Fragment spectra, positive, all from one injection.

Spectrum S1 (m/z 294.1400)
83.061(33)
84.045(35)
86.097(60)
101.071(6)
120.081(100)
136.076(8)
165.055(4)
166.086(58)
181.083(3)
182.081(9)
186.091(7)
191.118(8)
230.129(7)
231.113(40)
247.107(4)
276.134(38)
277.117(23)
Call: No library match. Formula: undetermined. By mass alone: 101.071 C4H9N2O+, 86.097 C5H12N+, 84.045 C4H6NO+, 83.061 C4H7N2+. Commonly read as 86.097 (leucine or isoleucine immonium), 84.045 (glutamate or glutamine fragment), though other structures fit. Retention 1.1 min.

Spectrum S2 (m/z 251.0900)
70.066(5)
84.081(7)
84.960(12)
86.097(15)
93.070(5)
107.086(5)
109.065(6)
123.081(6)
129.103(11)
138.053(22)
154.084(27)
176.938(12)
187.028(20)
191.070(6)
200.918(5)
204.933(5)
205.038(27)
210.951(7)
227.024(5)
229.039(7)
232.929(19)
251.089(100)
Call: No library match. Formula: undetermined. Losses from the precursor: C2H4O2 to 191.070. By mass alone: 129.103 C6H13N2O+, 107.086 C8H11+, 93.070 C7H9+, 86.097 C5H12N+, 84.081 C5H10N+, 70.066 C4H8N+. Commonly read as 86.097 (leucine or isoleucine immonium), 84.081 (lysine or pipecolate immonium), 70.066 (proline immonium), though other structures fit. Retention 1.1 min.

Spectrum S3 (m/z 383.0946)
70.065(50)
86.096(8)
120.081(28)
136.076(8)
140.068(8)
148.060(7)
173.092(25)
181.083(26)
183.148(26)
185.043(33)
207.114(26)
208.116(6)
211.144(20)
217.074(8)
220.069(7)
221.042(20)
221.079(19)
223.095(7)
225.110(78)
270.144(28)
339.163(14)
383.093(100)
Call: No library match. Formula: undetermined. Losses from the precursor: C6H10O5 to 221.042. By mass alone: 120.081 C8H10N+, 86.096 C5H12N+, 70.065 C4H8N+. Commonly read as 120.081 (phenylalanine immonium), 70.065 (proline immonium), though other structures fit. Retention 1.0 min.

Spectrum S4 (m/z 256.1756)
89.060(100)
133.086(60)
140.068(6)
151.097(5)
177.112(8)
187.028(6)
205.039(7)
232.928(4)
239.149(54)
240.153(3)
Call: [M+NH4]+ of C10H22O6, probably pentaethylene glycol, OCCOCCOCCOCCOCCO. Confidence 0.90. Retention 1.0 min.
Possible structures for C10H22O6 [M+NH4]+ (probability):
0.90 pentaethylene glycol, OCCOCCOCCOCCOCCO
0.10 other
Peak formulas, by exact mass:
m/z 239.149 C10H23O6+ (NH3 lost)
m/z 177.112 C8H17O4+ (*CCOCCOCCOCCO)
m/z 151.097 C6H15O4+ (*OCCOCCOCCO)
m/z 89.060 C4H9O2+ (*CCOCCO)

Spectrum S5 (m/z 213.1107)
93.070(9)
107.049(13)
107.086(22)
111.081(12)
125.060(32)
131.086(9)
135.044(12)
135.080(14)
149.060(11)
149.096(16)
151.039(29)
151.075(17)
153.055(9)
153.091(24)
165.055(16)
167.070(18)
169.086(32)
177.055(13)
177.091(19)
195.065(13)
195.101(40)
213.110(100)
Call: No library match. Formula: undetermined. Losses from the precursor: H2O to 195.101, 2 H2O to 177.091. By mass alone: 153.055 C8H9O3+, 149.096 C10H13O+, 107.086 C8H11+, 93.070 C7H9+. Retention 1.1 min.

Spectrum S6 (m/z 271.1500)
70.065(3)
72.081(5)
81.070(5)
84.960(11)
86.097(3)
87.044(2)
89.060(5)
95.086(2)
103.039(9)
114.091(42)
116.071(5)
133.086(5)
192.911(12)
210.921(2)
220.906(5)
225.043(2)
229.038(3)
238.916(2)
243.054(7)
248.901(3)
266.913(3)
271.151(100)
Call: Tentative composition C12H24NaO5+. This scan alone may not settle the call. Retention 1.1 min.

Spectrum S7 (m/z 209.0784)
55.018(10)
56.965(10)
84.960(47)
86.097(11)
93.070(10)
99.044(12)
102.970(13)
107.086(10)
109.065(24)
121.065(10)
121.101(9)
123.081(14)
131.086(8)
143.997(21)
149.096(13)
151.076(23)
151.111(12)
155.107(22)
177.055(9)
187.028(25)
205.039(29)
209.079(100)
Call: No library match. Formula: undetermined. By mass alone: 107.086 C8H11+, 99.044 C5H7O2+, 93.070 C7H9+, 55.018 C3H3O+. Retention 1.0 min.

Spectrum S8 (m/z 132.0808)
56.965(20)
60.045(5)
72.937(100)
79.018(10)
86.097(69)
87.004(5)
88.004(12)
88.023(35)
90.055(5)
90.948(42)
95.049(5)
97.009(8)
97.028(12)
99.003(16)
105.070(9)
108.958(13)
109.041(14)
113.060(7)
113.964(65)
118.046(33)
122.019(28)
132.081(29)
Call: Tentative composition C9H10N+. Some main peaks are unassigned, so the spectrum may be mixed. Retention 1.1 min.

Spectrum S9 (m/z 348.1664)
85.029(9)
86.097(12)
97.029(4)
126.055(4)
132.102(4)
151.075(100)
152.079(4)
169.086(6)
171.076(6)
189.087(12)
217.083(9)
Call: Tentatively COc1cc(CCO)ccc1OC1OC(CO)C(O)C(O)C1O or a related isomer (C15H22O8, [M+NH4]+). Class: Organooxygen compounds. This scan alone may not settle the call. Confidence 0.61. Retention 1.1 min.
Peak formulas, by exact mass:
m/z 169.086 C9H13O3+
m/z 151.075 C9H11O2+
m/z 85.029 C4H5O2+

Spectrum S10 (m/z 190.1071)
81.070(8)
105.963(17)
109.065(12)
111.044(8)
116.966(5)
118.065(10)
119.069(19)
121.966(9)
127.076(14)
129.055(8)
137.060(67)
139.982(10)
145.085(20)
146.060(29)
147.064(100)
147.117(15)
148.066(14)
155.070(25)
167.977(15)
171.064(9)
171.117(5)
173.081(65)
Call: Ion C8H16NO4+, likely [M+NH4]+ of C8H12O4; structure open. Retention 1.1 min.

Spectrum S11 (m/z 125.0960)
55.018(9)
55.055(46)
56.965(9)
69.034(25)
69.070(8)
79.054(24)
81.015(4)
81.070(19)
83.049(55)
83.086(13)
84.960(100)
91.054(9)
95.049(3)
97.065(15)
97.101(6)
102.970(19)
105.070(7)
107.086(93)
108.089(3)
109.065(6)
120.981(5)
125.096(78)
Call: Tentative composition C8H13O+. May be an in-source fragment. Confidence 0.89. Retention 1.0 min.
Peak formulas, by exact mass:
m/z 109.065 C7H9O+ (CH4 lost)
m/z 107.086 C8H11+ (H2O lost)
m/z 97.101 C7H13+ (CO lost)
m/z 97.065 C6H9O+ (C2H4 lost)
m/z 91.054 C7H7+ (CH6O lost)
m/z 83.086 C6H11+ (C2H2O lost)
m/z 83.049 C5H7O+ (C3H6 lost)
m/z 81.070 C6H9+ (C2H4O lost)
m/z 79.054 C6H7+ (C2H6O lost)
m/z 69.070 C5H9+ (C3H4O lost)
m/z 69.034 C4H5O+ (C4H8 lost)
m/z 55.055 C4H7+ (C4H6O lost)
m/z 55.018 C3H3O+ (C5H10 lost)

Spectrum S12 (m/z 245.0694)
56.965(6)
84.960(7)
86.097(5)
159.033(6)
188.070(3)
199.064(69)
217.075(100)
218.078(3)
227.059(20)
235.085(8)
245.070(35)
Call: Reads as metal adduct ion. Confidence 0.85. Retention 1.0 min.

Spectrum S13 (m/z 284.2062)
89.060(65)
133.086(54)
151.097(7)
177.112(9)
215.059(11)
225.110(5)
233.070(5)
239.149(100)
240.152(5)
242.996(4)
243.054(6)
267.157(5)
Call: Ion C12H30NO6+, likely [M+NH4]+ of C12H26O6; structure open. Confidence 0.86. Retention 1.0 min.
Possible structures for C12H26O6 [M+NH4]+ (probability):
0.30 3,6,9,12,15-Pentaoxaheptadecan-1-ol, CCOCCOCCOCCOCCOCCO
0.70 other
Peak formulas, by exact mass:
m/z 239.149 C10H23O6+ (C2H7N lost)
m/z 151.097 C6H15O4+
m/z 89.060 C4H9O2+

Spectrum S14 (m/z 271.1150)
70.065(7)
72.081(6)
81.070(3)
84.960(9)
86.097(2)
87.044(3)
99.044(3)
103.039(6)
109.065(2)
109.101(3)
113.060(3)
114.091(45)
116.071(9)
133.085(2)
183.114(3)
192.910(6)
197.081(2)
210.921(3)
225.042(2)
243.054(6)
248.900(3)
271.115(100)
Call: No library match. Formula: undetermined. By mass alone: 116.071 C5H10NO2+, 109.101 C8H13+, 103.039 C4H7O3+, 87.044 C4H7O2+, 86.097 C5H12N+, 81.070 C6H9+, 72.081 C4H10N+, 70.065 C4H8N+. Commonly read as 70.065 (proline immonium), though other structures fit. Retention 1.0 min.

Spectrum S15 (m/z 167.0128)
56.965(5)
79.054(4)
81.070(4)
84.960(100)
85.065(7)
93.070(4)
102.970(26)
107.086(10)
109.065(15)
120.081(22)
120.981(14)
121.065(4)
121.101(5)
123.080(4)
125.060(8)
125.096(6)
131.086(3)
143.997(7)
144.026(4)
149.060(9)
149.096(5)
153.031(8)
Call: Probably not a sample metabolite as such: calcium adduct ion, CaC5H7N2O2+. Confidence 0.54. Retention 1.0 min.

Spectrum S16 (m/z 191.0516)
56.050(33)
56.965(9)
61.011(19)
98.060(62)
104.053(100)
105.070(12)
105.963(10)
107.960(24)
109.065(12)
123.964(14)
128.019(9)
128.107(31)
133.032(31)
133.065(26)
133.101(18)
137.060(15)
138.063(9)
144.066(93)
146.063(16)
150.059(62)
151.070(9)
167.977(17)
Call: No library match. Formula: undetermined. By mass alone: 105.070 C8H9+. Retention 1.1 min.

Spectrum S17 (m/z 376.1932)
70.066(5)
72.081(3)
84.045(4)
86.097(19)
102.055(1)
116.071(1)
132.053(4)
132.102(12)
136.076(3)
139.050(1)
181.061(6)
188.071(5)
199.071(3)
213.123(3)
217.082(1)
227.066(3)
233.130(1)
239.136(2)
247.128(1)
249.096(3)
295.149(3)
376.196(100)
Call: Ion C16H27N5NaO4+, likely [M+Na]+ of C16H27N5O4; structure open. Another ion of the same compound would help confirm this. Confidence 0.82. Retention 1.2 min.
Peak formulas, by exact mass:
m/z 376.196 precursor
m/z 249.096 C9H14N4NaO3+
m/z 239.136 C10H20N2NaO3+
m/z 233.130 C13H17N2O2+
m/z 213.123 C10H17N2O3+
m/z 199.071 C8H11N2O4+
m/z 188.071 C11H10NO2+
m/z 181.061 C8H9N2O3+
m/z 139.050 C6H7N2O2+
m/z 136.076 C8H10NO+
m/z 132.102 C6H14NO2+
m/z 132.053 C5H7N3Na+
m/z 116.071 C5H10NO2+
m/z 102.055 C4H8NO2+
m/z 86.097 C5H12N+
m/z 84.045 C4H6NO+
m/z 72.081 C4H10N+
m/z 70.066 C4H8N+

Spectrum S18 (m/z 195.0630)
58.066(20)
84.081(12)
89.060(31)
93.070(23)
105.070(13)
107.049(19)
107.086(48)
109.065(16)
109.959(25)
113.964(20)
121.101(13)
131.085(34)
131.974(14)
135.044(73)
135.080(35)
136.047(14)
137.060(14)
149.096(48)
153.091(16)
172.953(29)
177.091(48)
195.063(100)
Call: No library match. Formula: undetermined. By mass alone: 93.070 C7H9+, 89.060 C4H9O2+, 58.066 C3H8N+. Commonly read as 89.060 (polyethylene glycol unit), though other structures fit. Retention 1.2 min.

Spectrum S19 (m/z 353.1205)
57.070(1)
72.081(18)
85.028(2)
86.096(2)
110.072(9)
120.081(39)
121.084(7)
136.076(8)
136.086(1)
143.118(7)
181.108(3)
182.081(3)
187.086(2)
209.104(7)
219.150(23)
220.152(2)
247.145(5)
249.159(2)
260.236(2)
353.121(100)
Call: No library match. Formula: undetermined. By mass alone: 120.081 C8H10N+, 72.081 C4H10N+. Commonly read as 120.081 (phenylalanine immonium), though other structures fit. Retention 1.1 min.

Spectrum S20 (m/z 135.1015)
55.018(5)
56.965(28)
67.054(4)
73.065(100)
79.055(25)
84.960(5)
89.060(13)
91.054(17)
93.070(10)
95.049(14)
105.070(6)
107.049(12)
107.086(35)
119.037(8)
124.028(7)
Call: Tentatively 2-(2-Ethoxyethoxy)ethanol, CCOCCOCCO (C6H14O3, [M+H]+). Retention 1.1 min.

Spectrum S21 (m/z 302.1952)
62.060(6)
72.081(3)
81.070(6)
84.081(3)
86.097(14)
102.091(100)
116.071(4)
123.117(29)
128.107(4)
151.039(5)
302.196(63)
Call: Tentatively CC1(C)CC(OC(=O)CCC(=O)O)CC(C)(C)N1CCO (C15H27NO5, [M+H]+). Confidence 0.63. Retention 1.0 min.
Possible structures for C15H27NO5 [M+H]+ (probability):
0.63 CC1(C)CC(OC(=O)CCC(=O)O)CC(C)(C)N1CCO
0.05 CC1(C)CC(O)CC(C)(C)N1CCOC(=O)CCC(=O)O
0.04 CCON1C(C)(C)CC(OC(=O)CCC(=O)O)CC1(C)C
0.03 CC(O)N1C(C)(C)CC(OC(=O)CCC(=O)O)CC1(C)C
0.25 other
Peak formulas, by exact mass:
m/z 302.196 precursor
m/z 151.039 C8H7O3+
m/z 128.107 C7H14NO+
m/z 123.117 C9H15+
m/z 102.091 C5H12NO+
m/z 86.097 C5H12N+
m/z 81.070 C6H9+
m/z 62.060 C2H8NO+

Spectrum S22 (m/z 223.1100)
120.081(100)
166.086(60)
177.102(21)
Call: Tentatively Glycyl-phenylalanine, NCC(=O)NC(Cc1ccccc1)C(=O)O or a related isomer (C11H14N2O3, [M+H]+). Confidence 0.52. Retention 1.1 min.
Possible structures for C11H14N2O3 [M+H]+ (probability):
0.11 Glycyl-phenylalanine, NCC(=O)NC(Cc1ccccc1)C(=O)O
0.89 other
Peak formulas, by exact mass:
m/z 177.102 C10H13N2O+ (CH2O2 lost)
m/z 166.086 C9H12NO2+ (C2H3NO lost)
m/z 120.081 C8H10N+

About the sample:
Organism: Homo sapiens
Acquired on: Q Exactive
Material: vagina
Clinical group: healthy
Method: C18 positive ESI, Q Exactive
Extract: ethanol-water (9:1)
Data set: Amerindians UrbanizationGradient
Tags: feces, urine, skin, urban
MassIVE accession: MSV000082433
